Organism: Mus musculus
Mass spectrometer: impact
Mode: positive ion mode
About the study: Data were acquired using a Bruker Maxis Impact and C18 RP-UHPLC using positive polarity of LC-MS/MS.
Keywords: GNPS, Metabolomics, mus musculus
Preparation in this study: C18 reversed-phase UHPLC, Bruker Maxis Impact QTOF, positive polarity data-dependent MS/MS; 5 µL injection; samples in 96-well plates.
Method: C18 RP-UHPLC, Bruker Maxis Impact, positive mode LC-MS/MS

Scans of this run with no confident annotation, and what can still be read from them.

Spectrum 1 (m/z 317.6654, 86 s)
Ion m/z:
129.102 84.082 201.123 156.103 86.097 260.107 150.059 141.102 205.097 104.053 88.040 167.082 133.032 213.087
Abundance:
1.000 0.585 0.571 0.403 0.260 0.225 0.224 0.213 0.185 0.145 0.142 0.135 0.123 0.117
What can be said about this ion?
Fragments with one fitting formula: 88.040 C3H6NO2+, 86.097 C5H12N+, 84.082 C5H10N+. Often a marker: 86.097 (leucine or isoleucine immonium), 84.082 (lysine or pipecolate immonium); isomers are possible.

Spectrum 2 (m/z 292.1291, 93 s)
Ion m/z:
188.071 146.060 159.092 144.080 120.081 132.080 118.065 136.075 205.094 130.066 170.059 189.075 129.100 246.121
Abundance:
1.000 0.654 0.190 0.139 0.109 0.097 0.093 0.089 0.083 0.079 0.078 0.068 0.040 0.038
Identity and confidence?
Tentatively NC(CO)C(=O)NC(Cc1c[nH]c2ccccc12)C(=O)O or a related isomer (C14H17N3O4, [M+H]+). Class: Carboxylic acids and derivatives.
Peaks: 188.071 C11H10NO2+; 170.059 C11H8NO+; 159.092 C10H11N2+; 146.060 C9H8NO+; 144.080 C10H10N+; 136.075 C8H10NO+; 132.080 C9H10N+; 130.066 C9H8N+; 118.065 C8H8N+
Possible structures for C14H17N3O4 [M+H]+ (probability): NC(CO)C(=O)NC(Cc1c[nH]c2ccccc12)C(=O)O: 0.68; not listed: 0.32

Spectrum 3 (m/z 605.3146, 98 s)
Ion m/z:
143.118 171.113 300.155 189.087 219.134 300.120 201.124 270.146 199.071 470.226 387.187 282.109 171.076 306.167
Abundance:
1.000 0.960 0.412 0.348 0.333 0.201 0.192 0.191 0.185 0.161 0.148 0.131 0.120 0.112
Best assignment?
Ion C25H45N6O11+, likely [M+H]+ of C25H44N6O11; structure open.
Peaks: 470.226 C20H32N5O8+; 300.155 C13H22N3O5+; 201.124 C9H17N2O3+; 171.113 C8H15N2O2+; 171.076 C7H11N2O3+; 143.118 C7H15N2O+

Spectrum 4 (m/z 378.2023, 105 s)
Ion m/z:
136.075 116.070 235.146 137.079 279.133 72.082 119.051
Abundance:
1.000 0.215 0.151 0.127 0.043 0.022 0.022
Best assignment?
[M+H]+ of C19H27N3O5; probably Tyr-Val-Pro, CC(C)C(NC(=O)C(N)Cc1ccc(O)cc1)C(=O)N1CCCC1C(=O)O or a near isomer.
Peaks: 279.133 C14H19N2O4+ (C5H9NO lost); 136.075 C8H10NO+; 116.070 C5H10NO2+
Possible structures for C19H27N3O5 [M+H]+ (probability): Tyr-Val-Pro, CC(C)C(NC(=O)C(N)Cc1ccc(O)cc1)C(=O)N1CCCC1C(=O)O: 0.79; not listed: 0.21

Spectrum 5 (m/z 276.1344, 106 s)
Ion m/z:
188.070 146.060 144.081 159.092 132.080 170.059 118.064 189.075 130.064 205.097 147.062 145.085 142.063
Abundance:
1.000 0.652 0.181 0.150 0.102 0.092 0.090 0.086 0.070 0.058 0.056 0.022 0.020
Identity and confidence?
[M+H]+ of C14H17N3O3; probably Alanyl-tryptophan, CC(N)C(=O)NC(Cc1c[nH]c2ccccc12)C(=O)O or a near isomer.
Peaks: 205.097 C11H13N2O2+ (C3H5NO lost); 188.070 C11H10NO2+ (C3H8N2O lost); 170.059 C11H8NO+; 159.092 C10H11N2+; 146.060 C9H8NO+; 144.081 C10H10N+; 132.080 C9H10N+; 130.064 C9H8N+; 118.064 C8H8N+
Possible structures for C14H17N3O3 [M+H]+ (probability): Alanyl-tryptophan, CC(N)C(=O)NC(Cc1c[nH]c2ccccc12)C(=O)O: 0.71; not listed: 0.29

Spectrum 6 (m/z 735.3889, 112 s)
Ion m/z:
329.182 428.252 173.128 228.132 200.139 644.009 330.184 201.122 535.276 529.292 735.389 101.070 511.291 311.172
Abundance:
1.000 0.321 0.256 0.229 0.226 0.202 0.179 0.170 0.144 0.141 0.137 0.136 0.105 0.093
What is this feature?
Best ion formula, uncertain: C30H55N8O13+.
Peaks: 735.389 C30H55N8O13+ precursor; 200.139 C9H18N3O2+; 173.128 C8H17N2O2+; 101.070 C4H9N2O+

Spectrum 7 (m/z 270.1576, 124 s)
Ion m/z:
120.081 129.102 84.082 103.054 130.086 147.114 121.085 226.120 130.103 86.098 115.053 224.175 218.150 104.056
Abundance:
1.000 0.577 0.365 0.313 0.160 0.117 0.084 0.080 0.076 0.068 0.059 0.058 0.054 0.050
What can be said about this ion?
Fragments with one fitting formula: 86.098 C5H12N+, 84.082 C5H10N+. Often a marker: 84.082 (lysine or pipecolate immonium); isomers are possible.

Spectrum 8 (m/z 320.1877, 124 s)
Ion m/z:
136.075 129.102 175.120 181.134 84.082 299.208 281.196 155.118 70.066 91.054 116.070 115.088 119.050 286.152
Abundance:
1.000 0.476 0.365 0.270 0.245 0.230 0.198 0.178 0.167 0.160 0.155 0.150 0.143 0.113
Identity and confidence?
Fragments with one fitting formula: 116.070 C5H10NO2+, 115.088 C5H11N2O+, 91.054 C7H7+, 84.082 C5H10N+, 70.066 C4H8N+. Often a marker: 91.054 (benzyl or tropylium), 84.082 (lysine or pipecolate immonium), 70.066 (proline immonium); isomers are possible.

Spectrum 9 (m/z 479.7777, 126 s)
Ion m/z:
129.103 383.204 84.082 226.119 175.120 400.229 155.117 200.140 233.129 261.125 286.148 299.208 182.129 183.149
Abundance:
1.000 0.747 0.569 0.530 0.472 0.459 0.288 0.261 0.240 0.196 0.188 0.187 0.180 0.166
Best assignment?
Fragments with one fitting formula: 84.082 C5H10N+. Often a marker: 84.082 (lysine or pipecolate immonium); isomers are possible.

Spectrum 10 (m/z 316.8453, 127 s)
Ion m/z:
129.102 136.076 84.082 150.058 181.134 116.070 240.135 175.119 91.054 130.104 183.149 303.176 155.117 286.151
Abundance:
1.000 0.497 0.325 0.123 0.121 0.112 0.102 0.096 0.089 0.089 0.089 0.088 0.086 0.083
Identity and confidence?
Fragments with one fitting formula: 116.070 C5H10NO2+, 84.082 C5H10N+. Often a marker: 84.082 (lysine or pipecolate immonium); isomers are possible.

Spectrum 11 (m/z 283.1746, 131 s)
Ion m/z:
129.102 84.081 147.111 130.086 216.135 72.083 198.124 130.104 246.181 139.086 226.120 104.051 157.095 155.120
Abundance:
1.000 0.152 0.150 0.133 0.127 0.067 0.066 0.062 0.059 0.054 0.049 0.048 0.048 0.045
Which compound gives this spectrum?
Fragments with one fitting formula: 147.111 C6H15N2O2+, 84.081 C5H10N+. Often a marker: 84.081 (lysine or pipecolate immonium); isomers are possible. Ranked ion formulas (unconfirmed): C13H23N4O3+ (79% of fragment height).

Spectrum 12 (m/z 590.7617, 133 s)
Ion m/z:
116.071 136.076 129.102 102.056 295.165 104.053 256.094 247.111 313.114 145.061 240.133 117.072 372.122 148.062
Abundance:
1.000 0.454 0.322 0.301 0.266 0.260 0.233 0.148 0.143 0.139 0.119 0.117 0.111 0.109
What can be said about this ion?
Fragments with one fitting formula: 116.071 C5H10NO2+, 102.056 C4H8NO2+.

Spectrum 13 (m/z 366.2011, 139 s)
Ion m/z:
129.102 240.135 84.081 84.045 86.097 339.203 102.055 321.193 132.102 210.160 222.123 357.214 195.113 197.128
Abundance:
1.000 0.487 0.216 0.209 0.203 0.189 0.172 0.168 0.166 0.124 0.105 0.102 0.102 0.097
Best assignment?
Ion C18H28N3O5+, likely [M+H]+ of C18H27N3O5; structure open. A better scan would help confirm this.
Peaks: 240.135 C11H18N3O3+; 222.123 C11H16N3O2+; 210.160 C11H20N3O+; 197.128 C10H17N2O2+; 195.113 C10H15N2O2+; 132.102 C6H14NO2+; 102.055 C4H8NO2+; 86.097 C5H12N+; 84.081 C5H10N+; 84.045 C4H6NO+

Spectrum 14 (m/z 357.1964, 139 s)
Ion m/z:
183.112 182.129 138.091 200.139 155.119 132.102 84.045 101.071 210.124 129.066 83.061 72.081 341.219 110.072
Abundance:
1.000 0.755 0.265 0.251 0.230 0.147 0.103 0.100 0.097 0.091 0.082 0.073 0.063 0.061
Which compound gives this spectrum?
Fragments with one fitting formula: 101.071 C4H9N2O+, 84.045 C4H6NO+, 83.061 C4H7N2+, 72.081 C4H10N+.

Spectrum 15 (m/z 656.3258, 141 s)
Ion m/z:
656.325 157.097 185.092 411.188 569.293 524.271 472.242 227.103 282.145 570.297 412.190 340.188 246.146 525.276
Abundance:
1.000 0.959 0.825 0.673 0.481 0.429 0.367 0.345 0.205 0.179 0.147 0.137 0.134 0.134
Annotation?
Tentatively CCC(C)C(NC(=O)C(CCC(=O)O)NC(=O)C1CCCN1C(=O)C1CCCN1C(=O)C(N)CO)C(=O)NC(CC(N)=O)C(=O)O or a related isomer (C28H45N7O11, [M+H]+).
Peaks: 656.325 C28H46N7O11+ precursor; 569.293 C25H41N6O9+ (C3H5NO2 lost); 185.092 C8H13N2O3+; 157.097 C7H13N2O2+
Possible structures for C28H45N7O11 [M+H]+ (probability): CCC(C)C(NC(=O)C(CCC(=O)O)NC(=O)C1CCCN1C(=O)C1CCCN1C(=O)C(N)CO)C(=O)NC(CC(N)=O)C(=O)O: 0.28; not listed: 0.72

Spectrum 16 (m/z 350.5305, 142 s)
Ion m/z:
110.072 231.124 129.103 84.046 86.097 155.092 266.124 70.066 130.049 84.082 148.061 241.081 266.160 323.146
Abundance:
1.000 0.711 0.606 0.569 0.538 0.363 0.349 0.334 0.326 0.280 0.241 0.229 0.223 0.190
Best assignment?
Fragments with one fitting formula: 86.097 C5H12N+, 84.082 C5H10N+, 84.046 C4H6NO+, 70.066 C4H8N+. Often a marker: 86.097 (leucine or isoleucine immonium), 84.082 (lysine or pipecolate immonium), 84.046 (glutamate or glutamine fragment); isomers are possible.

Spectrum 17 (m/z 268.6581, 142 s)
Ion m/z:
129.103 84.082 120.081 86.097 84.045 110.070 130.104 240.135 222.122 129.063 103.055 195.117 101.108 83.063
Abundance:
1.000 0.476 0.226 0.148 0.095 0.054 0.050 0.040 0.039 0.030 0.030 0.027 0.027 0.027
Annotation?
Not annotated.

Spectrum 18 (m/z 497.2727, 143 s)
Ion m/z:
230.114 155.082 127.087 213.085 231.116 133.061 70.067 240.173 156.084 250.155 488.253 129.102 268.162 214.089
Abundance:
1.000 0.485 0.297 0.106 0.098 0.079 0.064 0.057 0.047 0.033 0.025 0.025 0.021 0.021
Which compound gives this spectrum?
Tentatively CCC(C)C(NC(=O)C1CCCN1C(=O)CN)C(=O)N1CCCC1C(=O)NC(CC(N)=O)C(=O)O or a related isomer (C22H36N6O7, [M+H]+).
Peaks: 230.114 C9H16N3O4+; 155.082 C7H11N2O2+; 133.061 C4H9N2O3+; 127.087 C6H11N2O+
Possible structures for C22H36N6O7 [M+H]+ (probability): CCC(C)C(NC(=O)C1CCCN1C(=O)CN)C(=O)N1CCCC1C(=O)NC(CC(N)=O)C(=O)O: 0.30; CC(C)CC(NC(=O)C1CCCN1C(=O)CN)C(=O)N1CCCC1C(=O)NC(CC(N)=O)C(=O)O (in silico): 0.10; not listed: 0.60

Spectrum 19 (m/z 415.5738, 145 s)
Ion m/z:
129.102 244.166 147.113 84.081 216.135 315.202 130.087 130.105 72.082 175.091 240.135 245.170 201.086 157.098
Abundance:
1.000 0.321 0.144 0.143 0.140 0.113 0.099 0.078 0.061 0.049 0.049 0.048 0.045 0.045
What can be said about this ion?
Fragments with one fitting formula: 84.081 C5H10N+, 72.082 C4H10N+.

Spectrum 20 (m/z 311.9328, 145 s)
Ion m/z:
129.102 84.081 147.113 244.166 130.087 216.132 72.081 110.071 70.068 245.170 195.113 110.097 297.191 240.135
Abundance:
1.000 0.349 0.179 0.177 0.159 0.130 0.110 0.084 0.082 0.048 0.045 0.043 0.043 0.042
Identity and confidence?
Fragments with one fitting formula: 84.081 C5H10N+, 72.081 C4H10N+. Often a marker: 84.081 (lysine or pipecolate immonium); isomers are possible.

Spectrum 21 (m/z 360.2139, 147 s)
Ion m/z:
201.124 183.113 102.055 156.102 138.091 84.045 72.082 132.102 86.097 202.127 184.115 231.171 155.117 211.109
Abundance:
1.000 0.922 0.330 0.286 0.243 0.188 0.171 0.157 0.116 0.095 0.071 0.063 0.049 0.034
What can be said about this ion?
Tentatively Glu-Val-Leu, CC(C)CC(NC(=O)C(NC(=O)C(N)CCC(=O)O)C(C)C)C(=O)O or a related isomer (C16H29N3O6, [M+H]+).
Peaks: 231.171 C11H23N2O3+; 201.124 C9H17N2O3+; 183.113 C9H15N2O2+; 156.102 C8H14NO2+; 155.117 C8H15N2O+; 138.091 C8H12NO+; 132.102 C6H14NO2+; 102.055 C4H8NO2+; 86.097 C5H12N+; 84.045 C4H6NO+; 72.082 C4H10N+
Possible structures for C16H29N3O6 [M+H]+ (probability): Glu-Val-Leu, CC(C)CC(NC(=O)C(NC(=O)C(N)CCC(=O)O)C(C)C)C(=O)O: 0.32; Glu-Val-Ile, CCC(C)C(NC(=O)C(NC(=O)C(N)CCC(=O)O)C(C)C)C(=O)O: 0.11; not listed: 0.57

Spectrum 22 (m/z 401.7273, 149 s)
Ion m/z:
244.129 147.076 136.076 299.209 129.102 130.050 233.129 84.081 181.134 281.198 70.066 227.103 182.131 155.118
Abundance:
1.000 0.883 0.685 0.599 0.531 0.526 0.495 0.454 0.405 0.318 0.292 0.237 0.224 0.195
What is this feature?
Fragments with one fitting formula: 84.081 C5H10N+, 70.066 C4H8N+. Often a marker: 84.081 (lysine or pipecolate immonium), 70.066 (proline immonium); isomers are possible.

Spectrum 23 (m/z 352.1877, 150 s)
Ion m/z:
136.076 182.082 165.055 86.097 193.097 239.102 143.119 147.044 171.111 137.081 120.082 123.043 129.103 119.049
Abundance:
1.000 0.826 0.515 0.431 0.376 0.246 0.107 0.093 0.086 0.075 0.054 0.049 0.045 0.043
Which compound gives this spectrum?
Ion C17H26N3O5+, likely [M+H]+ of C17H25N3O5; structure open. A better scan would help confirm this.
Peaks: 239.102 C11H15N2O4+; 193.097 C10H13N2O2+; 182.082 C9H12NO3+; 171.111 C8H15N2O2+; 165.055 C9H9O3+; 147.044 C9H7O2+; 143.119 C7H15N2O+; 136.076 C8H10NO+; 119.049 C8H7O+; 86.097 C5H12N+
Possible structures for C17H25N3O5 [M+H]+ (probability): Leu-Gly-Tyr, CC(C)CC(N)C(=O)NCC(=O)NC(Cc1ccc(O)cc1)C(=O)O: 0.46; Ile-Gly-Tyr, CCC(C)C(N)C(=O)NCC(=O)NC(Cc1ccc(O)cc1)C(=O)O: 0.06; Gly-Leu-Tyr, CC(C)CC(NC(=O)CN)C(=O)NC(Cc1ccc(O)cc1)C(=O)O: 0.04; not listed: 0.44

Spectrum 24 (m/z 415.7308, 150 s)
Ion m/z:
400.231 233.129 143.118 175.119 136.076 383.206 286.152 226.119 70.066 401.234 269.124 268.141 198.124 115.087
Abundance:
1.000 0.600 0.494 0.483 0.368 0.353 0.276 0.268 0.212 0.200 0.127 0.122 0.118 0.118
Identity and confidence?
Fragments with one fitting formula: 115.087 C5H11N2O+, 70.066 C4H8N+. Often a marker: 70.066 (proline immonium); isomers are possible.

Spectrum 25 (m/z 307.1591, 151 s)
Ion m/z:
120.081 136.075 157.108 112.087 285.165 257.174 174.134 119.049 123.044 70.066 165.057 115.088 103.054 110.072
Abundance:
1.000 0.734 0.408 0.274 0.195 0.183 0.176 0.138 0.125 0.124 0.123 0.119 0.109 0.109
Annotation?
Fragments with one fitting formula: 115.088 C5H11N2O+, 70.066 C4H8N+.

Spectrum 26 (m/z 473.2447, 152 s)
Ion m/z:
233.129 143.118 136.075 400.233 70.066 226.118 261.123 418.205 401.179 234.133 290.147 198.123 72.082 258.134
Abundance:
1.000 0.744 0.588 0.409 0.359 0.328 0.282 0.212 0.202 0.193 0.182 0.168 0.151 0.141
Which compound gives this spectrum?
Fragments with one fitting formula: 72.082 C4H10N+, 70.066 C4H8N+. Often a marker: 70.066 (proline immonium); isomers are possible.

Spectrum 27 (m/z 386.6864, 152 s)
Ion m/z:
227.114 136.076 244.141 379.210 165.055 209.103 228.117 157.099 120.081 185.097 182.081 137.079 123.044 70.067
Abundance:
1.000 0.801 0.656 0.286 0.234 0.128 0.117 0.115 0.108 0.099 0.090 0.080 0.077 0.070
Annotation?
Fragments with one fitting formula: 70.067 C4H8N+.

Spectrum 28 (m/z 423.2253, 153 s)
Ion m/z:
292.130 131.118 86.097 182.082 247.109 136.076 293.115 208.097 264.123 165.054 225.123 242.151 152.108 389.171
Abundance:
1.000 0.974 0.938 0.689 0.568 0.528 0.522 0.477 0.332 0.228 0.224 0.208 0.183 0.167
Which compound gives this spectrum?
Tentatively Leu-Gln-Tyr, CC(C)CC(N)C(=O)NC(CCC(N)=O)C(=O)NC(Cc1ccc(O)cc1)C(=O)O or a related isomer (C20H30N4O6, [M+H]+).
Peaks: 264.123 C14H18NO4+; 225.123 C11H17N2O3+; 208.097 C11H14NO3+; 182.082 C9H12NO3+; 165.054 C9H9O3+; 152.108 C9H14NO+; 136.076 C8H10NO+; 131.118 C6H15N2O+; 86.097 C5H12N+
Possible structures for C20H30N4O6 [M+H]+ (probability): Leu-Gln-Tyr, CC(C)CC(N)C(=O)NC(CCC(N)=O)C(=O)NC(Cc1ccc(O)cc1)C(=O)O: 0.41; Ile-Gln-Tyr, CCC(C)C(N)C(=O)NC(CCC(N)=O)C(=O)NC(Cc1ccc(O)cc1)C(=O)O: 0.16; not listed: 0.43

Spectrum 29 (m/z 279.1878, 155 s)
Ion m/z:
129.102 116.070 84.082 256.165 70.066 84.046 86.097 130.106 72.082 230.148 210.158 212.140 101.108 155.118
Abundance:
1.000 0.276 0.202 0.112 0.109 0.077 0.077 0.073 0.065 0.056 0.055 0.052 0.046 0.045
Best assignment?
Fragments with one fitting formula: 116.070 C5H10NO2+, 86.097 C5H12N+, 84.082 C5H10N+, 72.082 C4H10N+, 70.066 C4H8N+. Often a marker: 84.082 (lysine or pipecolate immonium); isomers are possible.
